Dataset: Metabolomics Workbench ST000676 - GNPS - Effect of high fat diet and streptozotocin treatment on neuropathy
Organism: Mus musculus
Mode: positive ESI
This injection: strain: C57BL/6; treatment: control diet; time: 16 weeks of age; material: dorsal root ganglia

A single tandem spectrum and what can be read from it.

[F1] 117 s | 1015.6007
1015.607:1.00 C48H93N2O16P2+ precursor
1011.627:0.02
955.515:0.02
830.766:0.02
532.351:0.06
532.327:0.03
510.353:0.12 C25H53NO7P+
508.332:0.05
508.299:0.34
367.286:0.32
Interpretation: Probably PE 19:1, C24H46NO8P, as [2M+H]+. Another ion of the same compound would help confirm this. Estimated probability 0.71.
